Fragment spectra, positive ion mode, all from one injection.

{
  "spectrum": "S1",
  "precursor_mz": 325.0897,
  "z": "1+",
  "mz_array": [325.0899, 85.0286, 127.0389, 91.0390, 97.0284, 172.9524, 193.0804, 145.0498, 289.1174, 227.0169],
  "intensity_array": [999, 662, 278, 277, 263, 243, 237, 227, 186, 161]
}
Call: Fragments with one fitting formula: 145.0498 C6H9O4+, 127.0389 C6H7O3+, 97.0284 C5H5O2+, 91.0390 C3H7O3+, 85.0286 C4H5O2+. Tentative formulas, best first: C13H18NaO8+ 0.17. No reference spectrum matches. Eluted at 0.4 min.

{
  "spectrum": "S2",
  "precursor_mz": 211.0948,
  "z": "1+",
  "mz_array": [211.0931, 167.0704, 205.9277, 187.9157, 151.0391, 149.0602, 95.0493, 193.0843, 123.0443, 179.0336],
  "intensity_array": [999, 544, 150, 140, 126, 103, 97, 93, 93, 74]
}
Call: Best ion formula, uncertain: C9H16NaO4+. This scan alone may not settle the call. Eluted at 0.5 min.

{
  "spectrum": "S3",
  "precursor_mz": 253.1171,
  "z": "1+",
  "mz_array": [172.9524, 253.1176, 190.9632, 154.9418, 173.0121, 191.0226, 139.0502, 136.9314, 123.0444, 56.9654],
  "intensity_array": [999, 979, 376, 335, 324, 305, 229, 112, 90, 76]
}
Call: Fragments with one fitting formula: 139.0502 C6H7N2O2+, 123.0444 C7H7O2+. Formula: undetermined. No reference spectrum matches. Eluted at 0.5 min.

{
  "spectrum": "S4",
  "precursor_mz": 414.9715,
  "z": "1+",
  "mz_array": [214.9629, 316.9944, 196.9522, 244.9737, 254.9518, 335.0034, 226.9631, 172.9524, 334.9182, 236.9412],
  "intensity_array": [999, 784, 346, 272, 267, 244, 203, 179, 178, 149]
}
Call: Reads as inorganic or metal-containing ion. Eluted at 0.4 min.

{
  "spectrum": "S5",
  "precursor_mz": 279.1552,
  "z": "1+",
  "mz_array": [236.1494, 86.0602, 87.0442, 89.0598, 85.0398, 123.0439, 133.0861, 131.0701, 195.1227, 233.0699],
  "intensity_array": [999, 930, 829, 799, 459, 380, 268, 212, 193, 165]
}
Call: Best ion formula, uncertain: C11H23N2O6+. Eluted at 0.5 min.
Annotated peaks: 85.0398 C3H5N2O+ | 86.0602 C4H8NO+ | 87.0442 C4H7O2+ | 89.0598 C4H9O2+ | 123.0439 C7H7O2+ | 131.0701 C6H11O3+ | 133.0861 C6H13O3+ | 195.1227 C8H19O5+ | 236.1494 C10H22NO5+

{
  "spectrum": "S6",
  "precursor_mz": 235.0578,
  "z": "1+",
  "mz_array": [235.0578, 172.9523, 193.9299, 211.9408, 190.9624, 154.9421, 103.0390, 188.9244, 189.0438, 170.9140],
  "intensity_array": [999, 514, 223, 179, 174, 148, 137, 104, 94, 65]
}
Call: The ion is C10H12NaO5+. This ion alone may not settle the call. Much of the strong signal is not assigned to this ion. Eluted at 0.7 min.

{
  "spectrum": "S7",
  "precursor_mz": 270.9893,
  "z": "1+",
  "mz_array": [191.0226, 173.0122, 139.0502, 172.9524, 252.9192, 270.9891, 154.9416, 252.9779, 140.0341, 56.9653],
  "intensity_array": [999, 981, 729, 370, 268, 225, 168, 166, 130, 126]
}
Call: Mass differences fit H2O to 252.9779, HPO3 to 191.0226, H3PO4 to 173.0122. Formula: undetermined. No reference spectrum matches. Eluted at 0.4 min.

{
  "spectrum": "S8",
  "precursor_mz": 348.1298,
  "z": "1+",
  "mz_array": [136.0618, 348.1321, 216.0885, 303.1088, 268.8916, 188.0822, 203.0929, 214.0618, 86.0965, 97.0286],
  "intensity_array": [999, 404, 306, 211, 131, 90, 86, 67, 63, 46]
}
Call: Tentatively Kinetin Riboside, OCC1OC(n2cnc3c(NCc4ccco4)ncnc32)C(O)C1O (C15H17N5O5, [M+H]+). This scan alone may not settle the call. Eluted at 0.5 min.
Annotated peaks: 86.0965 C5H12N+ | 97.0286 C5H5O2+ | 136.0618 C5H6N5+ | 188.0822 C10H10N3O+ | 203.0929 C10H11N4O+ | 214.0618 C11H8N3O2+ | 216.0885 C10H10N5O+ | 303.1088 C14H15N4O4+ | 348.1321 C15H18N5O5+ (precursor)
Ranked candidates for C15H17N5O5 [M+H]+: Kinetin Riboside, OCC1OC(n2cnc3c(NCc4ccco4)ncnc32)C(O)C1O: 0.61 | something else: 0.39

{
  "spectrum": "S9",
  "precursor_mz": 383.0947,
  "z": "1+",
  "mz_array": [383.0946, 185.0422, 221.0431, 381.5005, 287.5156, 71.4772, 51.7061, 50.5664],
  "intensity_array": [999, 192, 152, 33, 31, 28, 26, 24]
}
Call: [M+Na]+ of C15H20O10; probably COc1cc(C(=O)OC2OC(CO)C(O)C(O)C2O)cc(O)c1OC or a near isomer. Eluted at 0.7 min.
Annotated peaks: 185.0422 C6H10NaO5+ | 221.0431 C9H10NaO5+ | 383.0946 C15H20NaO10+ (precursor)
Ranked candidates for C15H20O10 [M+Na]+: Benzoic acid + 1O, 2MeO, O-Hex, COc1cc(C(=O)OC2OC(CO)C(O)C(O)C2O)cc(OC)c1O: 0.11 | Glucosyringic acid, COc1cc(C(=O)O)cc(OC)c1OC1OC(CO)C(O)C(O)C1O: 0.10 | COc1cc(C(=O)OC2OC(CO)C(O)C(O)C2O)cc(O)c1OC: 0.05 | something else: 0.74

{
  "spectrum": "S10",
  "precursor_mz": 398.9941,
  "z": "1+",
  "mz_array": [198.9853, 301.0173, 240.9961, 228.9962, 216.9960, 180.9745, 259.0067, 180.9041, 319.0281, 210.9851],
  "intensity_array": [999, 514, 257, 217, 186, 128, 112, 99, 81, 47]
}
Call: Mass differences fit H3PO4 to 301.0173. Tentative formulas, best first: C9H13NaO14P+ 0.29. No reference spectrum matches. Eluted at 0.3 min.

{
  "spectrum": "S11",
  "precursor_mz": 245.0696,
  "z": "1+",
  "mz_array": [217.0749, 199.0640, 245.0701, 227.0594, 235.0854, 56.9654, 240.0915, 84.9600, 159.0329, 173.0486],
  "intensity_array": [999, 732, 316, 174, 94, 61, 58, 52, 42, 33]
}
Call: Reads as metal adduct ion. Eluted at 0.7 min.

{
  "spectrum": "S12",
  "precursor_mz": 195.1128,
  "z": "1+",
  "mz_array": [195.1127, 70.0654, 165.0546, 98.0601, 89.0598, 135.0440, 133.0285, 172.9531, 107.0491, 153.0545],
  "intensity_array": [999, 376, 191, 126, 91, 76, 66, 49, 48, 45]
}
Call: Ion C10H15N2O2+, likely [M+H]+ of C10H14N2O2; structure open. Eluted at 0.7 min.
Annotated peaks: 70.0654 C4H8N+ | 98.0601 C5H8NO+ | 107.0491 C7H7O+ | 135.0440 C8H7O2+ | 195.1127 C10H15N2O2+ (precursor)
Ranked candidates for C10H14N2O2 [M+H]+: O=C1C2CCCN2C(=O)C2CCCN12: 0.41 | C=CCC1NC(=O)C2CCCN2C1=O: 0.06 | something else: 0.53

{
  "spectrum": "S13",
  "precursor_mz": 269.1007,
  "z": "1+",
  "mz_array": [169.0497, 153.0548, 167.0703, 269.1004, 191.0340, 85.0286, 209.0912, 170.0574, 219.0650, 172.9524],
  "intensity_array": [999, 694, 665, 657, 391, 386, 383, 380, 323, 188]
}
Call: Fragments with one fitting formula: 169.0497 C8H9O4+, 153.0548 C8H9O3+, 85.0286 C4H5O2+. Tentative formulas, best first: C12H14N4NaO2+ 0.11. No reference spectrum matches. Eluted at 0.6 min.

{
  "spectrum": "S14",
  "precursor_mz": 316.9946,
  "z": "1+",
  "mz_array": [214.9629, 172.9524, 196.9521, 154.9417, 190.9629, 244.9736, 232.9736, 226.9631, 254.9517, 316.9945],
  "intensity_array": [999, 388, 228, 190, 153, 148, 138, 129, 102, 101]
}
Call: Reads as inorganic or metal-containing ion. Eluted at 0.3 min.

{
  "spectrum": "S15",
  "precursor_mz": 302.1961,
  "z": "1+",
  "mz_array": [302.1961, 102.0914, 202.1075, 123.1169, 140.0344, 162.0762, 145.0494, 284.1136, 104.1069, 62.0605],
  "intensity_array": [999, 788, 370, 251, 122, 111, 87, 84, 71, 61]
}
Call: Tentatively CC1(C)CC(OC(=O)CCC(=O)O)CC(C)(C)N1CCO or a related isomer (C15H27NO5, [M+H]+). Eluted at 0.5 min.
Annotated peaks: 62.0605 C2H8NO+ | 102.0914 C5H12NO+ | 104.1069 C5H14NO+ | 123.1169 C9H15+ | 140.0344 C6H6NO3+ | 145.0494 C6H9O4+ | 162.0762 C6H12NO4+ | 202.1075 C9H16NO4+ | 302.1961 C15H28NO5+ (precursor)
Ranked candidates for C15H27NO5 [M+H]+: CC1(C)CC(O)CC(C)(C)N1CCOC(=O)CCC(=O)O: 0.30 | CC1(C)CC(OC(=O)CCC(=O)O)CC(C)(C)N1CCO: 0.30 | something else: 0.40

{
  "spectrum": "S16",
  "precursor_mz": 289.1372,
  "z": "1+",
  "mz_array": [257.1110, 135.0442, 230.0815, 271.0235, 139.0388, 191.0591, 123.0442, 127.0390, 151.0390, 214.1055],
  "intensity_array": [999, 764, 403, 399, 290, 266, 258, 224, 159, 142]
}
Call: Mass differences fit CH4O to 257.1110, C2H5NO2 to 214.1055. Formula: undetermined. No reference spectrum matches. Eluted at 0.6 min.

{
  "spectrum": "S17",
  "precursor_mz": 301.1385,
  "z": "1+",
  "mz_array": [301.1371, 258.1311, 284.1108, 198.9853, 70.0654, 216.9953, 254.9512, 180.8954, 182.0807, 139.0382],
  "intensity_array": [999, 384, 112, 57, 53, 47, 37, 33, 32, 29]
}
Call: Best ion formula, uncertain: C11H22N2NaO6+. This ion alone may not settle the call. Eluted at 0.5 min.
Annotated peaks: 70.0654 C4H8N+ | 139.0382 C7H7O3+ | 182.0807 C9H12NO3+ | 258.1311 C10H21NNaO5+ | 284.1108 C11H19NNaO6+ | 301.1371 C11H22N2NaO6+ (precursor)

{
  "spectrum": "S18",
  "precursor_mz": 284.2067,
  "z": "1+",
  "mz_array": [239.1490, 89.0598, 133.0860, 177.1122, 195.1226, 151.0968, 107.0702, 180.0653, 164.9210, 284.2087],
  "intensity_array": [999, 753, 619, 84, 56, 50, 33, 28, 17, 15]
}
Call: Tentatively 3,6,9,12,15-Pentaoxaheptadecan-1-ol, CCOCCOCCOCCOCCOCCO (C12H26O6, [M+NH4]+). Class: Organooxygen compounds. Eluted at 0.7 min.
Annotated peaks: 89.0598 C4H9O2+ | 133.0860 C6H13O3+ | 151.0968 C6H15O4+ | 195.1226 C8H19O5+ | 239.1490 C10H23O6+ | 284.2087 C12H30NO6+ (precursor)
Ranked candidates for C12H26O6 [M+NH4]+: 3,6,9,12,15-Pentaoxaheptadecan-1-ol, CCOCCOCCOCCOCCOCCO: 0.55 | something else: 0.45

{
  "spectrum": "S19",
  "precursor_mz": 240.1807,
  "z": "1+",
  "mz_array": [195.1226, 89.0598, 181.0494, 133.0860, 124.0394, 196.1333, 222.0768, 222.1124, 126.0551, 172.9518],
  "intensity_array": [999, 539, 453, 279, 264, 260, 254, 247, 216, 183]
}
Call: The ion is C10H26NO5+. This scan alone may not settle the call. Eluted at 0.5 min.

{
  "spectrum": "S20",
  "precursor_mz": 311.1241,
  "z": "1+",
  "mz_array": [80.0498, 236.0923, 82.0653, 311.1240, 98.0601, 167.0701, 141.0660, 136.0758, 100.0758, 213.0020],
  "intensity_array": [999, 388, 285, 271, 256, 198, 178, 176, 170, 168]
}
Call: Best ion formula, uncertain: C14H19N2O6+. Eluted at 0.4 min.
Annotated peaks: 80.0498 C5H6N+ | 82.0653 C5H8N+ | 98.0601 C5H8NO+ | 100.0758 C5H10NO+ | 136.0758 C8H10NO+ | 141.0660 C6H9N2O2+ | 167.0701 C9H11O3+ | 236.0923 C12H14NO4+ | 311.1240 C14H19N2O6+ (precursor)

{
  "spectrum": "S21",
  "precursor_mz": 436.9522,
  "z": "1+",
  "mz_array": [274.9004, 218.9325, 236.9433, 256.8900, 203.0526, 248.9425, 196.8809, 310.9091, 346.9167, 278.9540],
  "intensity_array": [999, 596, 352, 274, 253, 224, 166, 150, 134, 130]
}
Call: Reads as inorganic or metal-containing ion. Eluted at 0.3 min.

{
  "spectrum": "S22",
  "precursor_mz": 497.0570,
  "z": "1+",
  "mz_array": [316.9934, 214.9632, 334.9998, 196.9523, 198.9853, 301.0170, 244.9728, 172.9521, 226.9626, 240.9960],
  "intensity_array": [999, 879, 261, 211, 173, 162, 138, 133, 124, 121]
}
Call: Reads as inorganic or metal-containing ion. Eluted at 0.4 min.

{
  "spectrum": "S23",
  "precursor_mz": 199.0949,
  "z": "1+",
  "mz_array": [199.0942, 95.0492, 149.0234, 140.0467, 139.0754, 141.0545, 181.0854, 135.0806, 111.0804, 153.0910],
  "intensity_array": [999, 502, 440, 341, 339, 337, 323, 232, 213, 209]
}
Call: Mass differences fit H2O to 181.0854. Fragments with one fitting formula: 141.0545 C7H9O3+, 135.0806 C9H11O+, 111.0804 C7H11O+, 95.0492 C6H7O+. Formula: undetermined. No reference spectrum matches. Eluted at 0.7 min.

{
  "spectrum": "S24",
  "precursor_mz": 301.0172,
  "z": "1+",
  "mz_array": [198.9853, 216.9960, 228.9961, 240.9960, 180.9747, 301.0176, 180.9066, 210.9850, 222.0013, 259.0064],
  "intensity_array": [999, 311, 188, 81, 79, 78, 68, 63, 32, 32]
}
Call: Reads as inorganic or metal-containing ion. This scan alone may not settle the call. Eluted at 0.3 min.

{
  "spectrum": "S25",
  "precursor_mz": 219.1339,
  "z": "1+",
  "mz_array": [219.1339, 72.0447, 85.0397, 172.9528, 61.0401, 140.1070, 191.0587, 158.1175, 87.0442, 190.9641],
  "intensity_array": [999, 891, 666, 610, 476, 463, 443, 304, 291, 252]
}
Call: Ion C9H19N2O4+, likely [M+H]+ of C9H18N2O4; structure open. Eluted at 0.6 min.
Annotated peaks: 72.0447 C3H6NO+ | 85.0397 C3H5N2O+ | 87.0442 C4H7O2+ | 140.1070 C8H14NO+ | 158.1175 C8H16NO2+ | 219.1339 C9H19N2O4+ (precursor)

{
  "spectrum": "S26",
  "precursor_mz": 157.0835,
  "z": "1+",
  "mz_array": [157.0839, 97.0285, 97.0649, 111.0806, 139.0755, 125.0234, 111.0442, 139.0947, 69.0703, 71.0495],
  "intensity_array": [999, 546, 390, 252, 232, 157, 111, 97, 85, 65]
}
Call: Best ion formula, uncertain: C6H14NaO3+. The call may need more than this one scan. Eluted at 0.5 min.

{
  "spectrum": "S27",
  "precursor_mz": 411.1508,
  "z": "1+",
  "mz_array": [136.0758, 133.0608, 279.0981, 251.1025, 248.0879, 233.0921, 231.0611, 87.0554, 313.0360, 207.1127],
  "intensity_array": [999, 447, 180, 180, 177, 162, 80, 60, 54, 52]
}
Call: Tentatively Tyr-Asp-Asn, NC(=O)CC(NC(=O)C(CC(=O)O)NC(=O)C(N)Cc1ccc(O)cc1)C(=O)O or a related isomer (C17H22N4O8, [M+H]+). Class: Polypeptides. Eluted at 0.4 min.
Annotated peaks: 87.0554 C3H7N2O+ | 133.0608 C4H9N2O3+ | 136.0758 C8H10NO+ | 207.1127 C11H15N2O2+ | 231.0611 C8H11N2O6+ | 233.0921 C12H13N2O3+ | 248.0879 C8H14N3O6+ | 251.1025 C12H15N2O4+ | 279.0981 C13H15N2O5+
Ranked candidates for C17H22N4O8 [M+H]+: Tyr-Asp-Asn, NC(=O)CC(NC(=O)C(CC(=O)O)NC(=O)C(N)Cc1ccc(O)cc1)C(=O)O: 0.63 | something else: 0.37

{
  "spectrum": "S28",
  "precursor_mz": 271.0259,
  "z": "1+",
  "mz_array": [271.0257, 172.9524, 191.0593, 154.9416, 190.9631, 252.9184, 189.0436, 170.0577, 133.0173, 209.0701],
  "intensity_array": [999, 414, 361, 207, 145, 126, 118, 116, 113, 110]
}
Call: Mass differences fit HPO3 to 191.0593. Formula: undetermined. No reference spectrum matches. Eluted at 0.5 min.

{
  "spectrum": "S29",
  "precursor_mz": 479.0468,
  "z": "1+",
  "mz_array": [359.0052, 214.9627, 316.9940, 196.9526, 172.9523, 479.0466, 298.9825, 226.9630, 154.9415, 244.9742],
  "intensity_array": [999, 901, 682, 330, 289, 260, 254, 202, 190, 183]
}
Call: Reads as inorganic or metal-containing ion. This scan alone may not settle the call. Eluted at 0.4 min.

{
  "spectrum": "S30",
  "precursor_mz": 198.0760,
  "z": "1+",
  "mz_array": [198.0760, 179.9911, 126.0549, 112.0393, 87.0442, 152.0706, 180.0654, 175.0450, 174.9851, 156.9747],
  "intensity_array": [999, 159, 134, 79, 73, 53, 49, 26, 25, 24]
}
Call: The ion is C9H12NO4+. Eluted at 0.4 min.
Annotated peaks: 87.0442 C4H7O2+ | 112.0393 C5H6NO2+ | 126.0549 C6H8NO2+ | 152.0706 C8H10NO2+ | 180.0654 C9H10NO3+ | 198.0760 C9H12NO4+ (precursor)

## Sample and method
Species: Homo sapiens
Instrument: Q Exactive
Material: saliva swab
Treatment: bacteriophage therapy with antibiotics
Time: day 9
Extract: methanol-water (4:1)
Method: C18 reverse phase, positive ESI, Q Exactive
Clinical group: Staphylococcus aureus device infection
Study: Bacteriophage
Repository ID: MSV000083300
